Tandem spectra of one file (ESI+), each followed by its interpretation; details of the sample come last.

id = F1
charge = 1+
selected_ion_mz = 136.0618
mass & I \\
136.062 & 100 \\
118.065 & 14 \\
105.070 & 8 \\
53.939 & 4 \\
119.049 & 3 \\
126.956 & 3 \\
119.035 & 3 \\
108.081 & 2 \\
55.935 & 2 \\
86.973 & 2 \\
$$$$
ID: Ion formula C5H6N5+; adduct and structure open. Elutes at 3.2 min.

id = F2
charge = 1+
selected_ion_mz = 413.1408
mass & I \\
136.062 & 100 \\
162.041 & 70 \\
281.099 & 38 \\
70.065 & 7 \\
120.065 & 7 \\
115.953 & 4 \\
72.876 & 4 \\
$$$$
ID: [M+H]+ of C15H20N6O8, probably N6-Threonylcarbamoyladenosine, CC(O)C(NC(=O)Nc1ncnc2c1ncn2C1OC(CO)C(O)C1O)C(=O)O. Elutes at 3.3 min.
Possible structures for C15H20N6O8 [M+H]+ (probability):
N6-Threonylcarbamoyladenosine, CC(O)C(NC(=O)Nc1ncnc2c1ncn2C1OC(CO)C(O)C1O)C(=O)O: 76%
not listed: 24%
Annotated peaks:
70.065 = C4H8N+
120.065 = C4H10NO3+
136.062 = C5H6N5+ protonated adenine
162.041 = C6H4N5O+
281.099 = C10H13N6O4+

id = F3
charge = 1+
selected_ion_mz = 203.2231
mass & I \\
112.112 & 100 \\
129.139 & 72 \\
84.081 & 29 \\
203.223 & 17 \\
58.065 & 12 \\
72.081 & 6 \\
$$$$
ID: Ion formula C10H27N4+; adduct and structure open. Class: Organonitrogen compounds. Elutes at 3.3 min.
Annotated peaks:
58.065 = C3H8N+
72.081 = C4H10N+
84.081 = C5H10N+
129.139 = C7H17N2+ loss of C3H10N2
203.223 = C10H27N4+ precursor

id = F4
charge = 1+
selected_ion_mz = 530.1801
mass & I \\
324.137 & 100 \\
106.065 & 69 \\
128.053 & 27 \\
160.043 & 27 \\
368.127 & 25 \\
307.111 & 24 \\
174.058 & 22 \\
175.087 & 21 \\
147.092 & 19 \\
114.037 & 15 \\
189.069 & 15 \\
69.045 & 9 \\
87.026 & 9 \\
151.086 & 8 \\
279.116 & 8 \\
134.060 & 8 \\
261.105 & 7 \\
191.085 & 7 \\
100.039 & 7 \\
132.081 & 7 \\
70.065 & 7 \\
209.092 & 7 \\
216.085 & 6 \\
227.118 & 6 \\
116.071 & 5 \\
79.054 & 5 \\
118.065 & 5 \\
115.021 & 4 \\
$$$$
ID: C22H32N3O10S+; most likely C22H31N3O10S as [M+H]+. No structure assigned. Class: Carboxylic acids and derivatives. Elutes at 3.4 min.
Possible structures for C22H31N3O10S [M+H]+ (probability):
CC1(C)SC(C(NC(=O)C(N)c2ccccc2)C(=O)OC2OC(CO)C(O)C(O)C2O)NC1C(=O)O (in silico): 19%
not listed: 81%
Annotated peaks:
69.045 = C3H5N2+
70.065 = C4H8N+
79.054 = C6H7+
87.026 = C4H7S+
100.039 = C4H6NO2+
106.065 = C7H8N+
114.037 = C5H8NS+
115.021 = C5H7OS+
116.071 = C5H10NO2+
118.065 = C8H8N+
128.053 = C6H10NS+
132.081 = C9H10N+
134.060 = C8H8NO+
147.092 = C9H11N2+
151.086 = C8H11N2O+
160.043 = C6H10NO2S+
174.058 = C7H12NO2S+
175.087 = C10H11N2O+
209.092 = C10H13N2O3+
216.085 = C13H14NS+
227.118 = C14H15N2O+
261.105 = C14H17N2OS+
307.111 = C15H19N2O3S+
324.137 = C15H22N3O3S+
368.127 = C16H22N3O5S+

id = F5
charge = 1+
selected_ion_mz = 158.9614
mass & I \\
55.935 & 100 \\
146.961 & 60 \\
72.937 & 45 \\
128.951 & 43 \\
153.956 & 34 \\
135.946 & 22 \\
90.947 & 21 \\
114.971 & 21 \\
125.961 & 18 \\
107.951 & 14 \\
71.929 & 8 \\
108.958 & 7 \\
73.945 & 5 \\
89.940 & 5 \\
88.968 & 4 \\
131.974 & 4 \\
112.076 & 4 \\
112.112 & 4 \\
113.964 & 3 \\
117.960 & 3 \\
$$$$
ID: Likely inorganic or metal-containing ion. Elutes at 3.4 min.

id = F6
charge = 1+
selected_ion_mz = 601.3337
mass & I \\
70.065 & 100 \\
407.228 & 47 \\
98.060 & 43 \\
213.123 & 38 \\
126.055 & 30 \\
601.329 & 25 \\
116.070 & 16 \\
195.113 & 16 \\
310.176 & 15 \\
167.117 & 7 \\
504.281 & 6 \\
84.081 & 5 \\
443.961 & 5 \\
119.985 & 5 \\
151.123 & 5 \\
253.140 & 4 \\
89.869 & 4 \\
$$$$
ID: Likely O=C(O)C1CCCN1C(=O)C1CCCN1C(=O)C1CCCN1C(=O)C1CCCN1C(=O)C1CCCN1C(=O)C1CCCN1 or a close isomer (C30H44N6O7, [M+H]+). Elutes at 3.4 min.
Possible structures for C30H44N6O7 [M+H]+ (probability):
O=C(O)C1CCCN1C(=O)C1CCCN1C(=O)C1CCCN1C(=O)C1CCCN1C(=O)C1CCCN1C(=O)C1CCCN1: 74%
not listed: 26%
Annotated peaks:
70.065 = C4H8N+
84.081 = C5H10N+
98.060 = C5H8NO+
116.070 = C5H10NO2+
126.055 = C6H8NO2+
151.123 = C9H15N2+
167.117 = C9H15N2O+
195.113 = C10H15N2O2+
213.123 = C10H17N2O3+
310.176 = C15H24N3O4+
407.228 = C20H31N4O5+
504.281 = C25H38N5O6+ loss of C5H7NO
601.329 = C30H45N6O7+ precursor

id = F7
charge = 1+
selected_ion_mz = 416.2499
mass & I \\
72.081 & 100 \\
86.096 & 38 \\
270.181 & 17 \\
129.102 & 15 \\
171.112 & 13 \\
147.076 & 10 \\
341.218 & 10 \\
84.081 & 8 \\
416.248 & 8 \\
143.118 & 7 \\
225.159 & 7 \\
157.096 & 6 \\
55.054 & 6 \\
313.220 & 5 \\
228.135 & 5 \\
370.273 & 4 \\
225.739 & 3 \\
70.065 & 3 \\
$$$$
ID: [M+H]+ of C18H33N5O6; a weak lead is CCC(C)C(N)C(=O)NCC(=O)NC(C(=O)NC(C)C(=O)NCC(=O)O)C(C)C or something close to it. Elutes at 3.4 min.
Possible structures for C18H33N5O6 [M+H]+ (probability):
CCC(C)C(N)C(=O)NCC(=O)NC(C(=O)NC(C)C(=O)NCC(=O)O)C(C)C: 53%
not listed: 47%
Annotated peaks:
55.054 = C4H7+
72.081 = C4H10N+
84.081 = C5H10N+
86.096 = C5H12N+
129.102 = C6H13N2O+
143.118 = C7H15N2O+
147.076 = C5H11N2O3+
157.096 = C7H13N2O2+
171.112 = C8H15N2O2+
225.159 = C12H21N2O2+
270.181 = C13H24N3O3+
341.218 = C16H29N4O4+ loss of C2H5NO2
416.248 = C18H34N5O6+ precursor

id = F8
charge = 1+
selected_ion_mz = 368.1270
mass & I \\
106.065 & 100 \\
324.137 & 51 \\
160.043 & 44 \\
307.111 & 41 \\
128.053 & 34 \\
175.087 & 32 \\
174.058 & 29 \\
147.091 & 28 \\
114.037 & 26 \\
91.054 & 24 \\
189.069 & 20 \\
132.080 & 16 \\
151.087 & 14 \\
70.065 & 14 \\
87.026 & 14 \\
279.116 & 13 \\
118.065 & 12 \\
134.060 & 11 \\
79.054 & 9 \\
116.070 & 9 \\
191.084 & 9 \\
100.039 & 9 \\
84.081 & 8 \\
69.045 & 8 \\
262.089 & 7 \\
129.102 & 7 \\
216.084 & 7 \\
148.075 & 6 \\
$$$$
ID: [M+H]+ of C16H21N3O5S; a weak lead is CC1(C)SC(C(NC(=O)C(N)c2ccccc2)C(=O)O)NC1C(=O)O or something close to it. Elutes at 3.4 min.
Possible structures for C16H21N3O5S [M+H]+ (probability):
CC1(C)SC(C(NC(=O)C(N)c2ccccc2)C(=O)O)NC1C(=O)O: 58%
not listed: 42%
Annotated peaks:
69.045 = C3H5N2+
70.065 = C4H8N+
79.054 = C6H7+
84.081 = C5H10N+
87.026 = C4H7S+
91.054 = C7H7+
100.039 = C4H6NO2+
106.065 = C7H8N+
114.037 = C5H8NS+
116.070 = C5H10NO2+
118.065 = C8H8N+
128.053 = C6H10NS+
129.102 = C6H13N2O+
132.080 = C9H10N+
134.060 = C8H8NO+
147.091 = C9H11N2+
148.075 = C9H10NO+
151.087 = C8H11N2O+
160.043 = C6H10NO2S+
174.058 = C7H12NO2S+
175.087 = C10H11N2O+
216.084 = C13H14NS+
262.089 = C14H16NO2S+
279.116 = C14H19N2O2S+ loss of C2H3NO3
307.111 = C15H19N2O3S+ loss of CH3NO2
324.137 = C15H22N3O3S+ loss of CO2

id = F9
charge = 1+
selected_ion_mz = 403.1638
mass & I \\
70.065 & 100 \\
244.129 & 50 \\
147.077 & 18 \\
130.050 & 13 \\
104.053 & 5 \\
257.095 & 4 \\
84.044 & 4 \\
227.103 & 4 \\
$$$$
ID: Low-mass fragments fit 147.077 C5H11N2O3+, 130.050 C5H8NO3+, 70.065 C4H8N+. Possible markers: 70.065 (proline immonium). Tentative formulas, best first: C16H27N4O6S+ (81% of fragment height). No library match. Elutes at 3.5 min.

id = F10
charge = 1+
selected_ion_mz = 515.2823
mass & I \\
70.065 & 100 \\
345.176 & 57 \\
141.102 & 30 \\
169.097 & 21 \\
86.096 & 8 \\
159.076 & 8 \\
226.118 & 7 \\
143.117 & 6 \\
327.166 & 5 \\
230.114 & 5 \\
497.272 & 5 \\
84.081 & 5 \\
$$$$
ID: Low-mass fragments fit 169.097 C8H13N2O2+, 159.076 C6H11N2O3+, 143.117 C7H15N2O+, 141.102 C7H13N2O+, 86.096 C5H12N+, 70.065 C4H8N+. Possible markers: 70.065 (proline immonium). Tentative formulas, best first: C22H39N6O8+ (87% of fragment height). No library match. Elutes at 3.5 min.

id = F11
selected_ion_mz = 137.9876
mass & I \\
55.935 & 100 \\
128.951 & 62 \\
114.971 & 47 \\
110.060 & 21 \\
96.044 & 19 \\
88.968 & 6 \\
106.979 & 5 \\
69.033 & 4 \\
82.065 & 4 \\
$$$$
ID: Likely inorganic or metal-containing ion. Elutes at 3.6 min.

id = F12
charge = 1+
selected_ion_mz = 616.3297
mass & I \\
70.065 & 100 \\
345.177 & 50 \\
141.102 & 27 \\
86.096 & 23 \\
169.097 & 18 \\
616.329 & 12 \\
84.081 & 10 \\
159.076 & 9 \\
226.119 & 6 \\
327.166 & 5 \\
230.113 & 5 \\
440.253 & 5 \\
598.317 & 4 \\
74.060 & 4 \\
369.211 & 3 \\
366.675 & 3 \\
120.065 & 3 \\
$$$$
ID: C26H46N7O10+; most likely C26H45N7O10 as [M+H]+. No structure assigned. This scan alone may not settle the call. Elutes at 3.6 min.
Annotated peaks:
70.065 = C4H8N+
74.060 = C3H8NO+
84.081 = C5H10N+
86.096 = C5H12N+
141.102 = C7H13N2O+
159.076 = C6H11N2O3+
169.097 = C8H13N2O2+
226.119 = C10H16N3O3+
230.113 = C9H16N3O4+
598.317 = C26H44N7O9+ loss of H2O
616.329 = C26H46N7O10+ precursor

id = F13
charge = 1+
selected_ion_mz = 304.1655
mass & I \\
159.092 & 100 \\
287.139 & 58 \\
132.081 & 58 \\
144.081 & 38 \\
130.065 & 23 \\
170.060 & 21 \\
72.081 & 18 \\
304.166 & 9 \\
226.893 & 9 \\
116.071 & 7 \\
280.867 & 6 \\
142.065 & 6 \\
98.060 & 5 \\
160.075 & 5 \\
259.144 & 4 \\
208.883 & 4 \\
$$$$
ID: Likely tryptophylvaline, CC(C)C(NC(=O)C(N)Cc1c[nH]c2ccccc12)C(=O)O or a close isomer (C16H21N3O3, [M+H]+). Class: Carboxylic acids and derivatives. Elutes at 3.7 min.
Possible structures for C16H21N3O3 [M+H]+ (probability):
tryptophylvaline, CC(C)C(NC(=O)C(N)Cc1c[nH]c2ccccc12)C(=O)O: 74%
not listed: 26%
Annotated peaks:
72.081 = C4H10N+
98.060 = C5H8NO+
116.071 = C5H10NO2+
130.065 = C9H8N+
132.081 = C9H10N+
142.065 = C10H8N+
144.081 = C10H10N+
159.092 = C10H11N2+
160.075 = C10H10NO+
170.060 = C11H8NO+
287.139 = C16H19N2O3+ loss of NH3
304.166 = C16H22N3O3+ precursor

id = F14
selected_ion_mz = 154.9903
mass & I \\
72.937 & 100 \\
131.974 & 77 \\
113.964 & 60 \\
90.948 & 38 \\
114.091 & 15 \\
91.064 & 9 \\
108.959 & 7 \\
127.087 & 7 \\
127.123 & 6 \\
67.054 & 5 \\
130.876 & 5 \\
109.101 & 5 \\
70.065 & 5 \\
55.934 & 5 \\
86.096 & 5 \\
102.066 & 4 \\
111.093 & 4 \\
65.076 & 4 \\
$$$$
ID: Likely inorganic or metal-containing ion. Elutes at 3.7 min.

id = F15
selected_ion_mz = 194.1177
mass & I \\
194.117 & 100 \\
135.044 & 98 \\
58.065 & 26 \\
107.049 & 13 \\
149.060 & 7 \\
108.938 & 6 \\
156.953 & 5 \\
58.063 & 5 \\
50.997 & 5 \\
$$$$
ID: Tentatively (4-carboxyphenyl)methyl-trimethylazanium, C[N+](C)(C)Cc1ccc(C(=O)O)cc1 (C11H16NO2, [M]+). Elutes at 3.7 min.
Possible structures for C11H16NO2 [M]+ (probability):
(4-carboxyphenyl)methyl-trimethylazanium, C[N+](C)(C)Cc1ccc(C(=O)O)cc1: 54%
(3-carboxyphenyl)methyl-trimethylazanium, C[N+](C)(C)Cc1cccc(C(=O)O)c1: 6%
not listed: 40%
Annotated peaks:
58.065 = C3H8N+
107.049 = C7H7O+ loss of C4H9NO
135.044 = C8H7O2+ loss of C3H9N
149.060 = C9H9O2+ loss of C2H7N
194.117 = C11H16NO2+ precursor

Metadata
Source: Mus musculus
Acquired on: Q Exactive
Study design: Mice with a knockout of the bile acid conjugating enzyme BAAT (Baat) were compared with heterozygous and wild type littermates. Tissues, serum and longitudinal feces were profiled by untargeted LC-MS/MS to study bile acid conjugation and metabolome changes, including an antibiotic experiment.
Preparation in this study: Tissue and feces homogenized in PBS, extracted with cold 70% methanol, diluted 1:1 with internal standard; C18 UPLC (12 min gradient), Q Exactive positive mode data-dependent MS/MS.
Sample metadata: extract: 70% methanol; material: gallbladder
Title: BAAT knockout mouse metabolome
Keywords: Mouse, bile acid, BAAT
Repository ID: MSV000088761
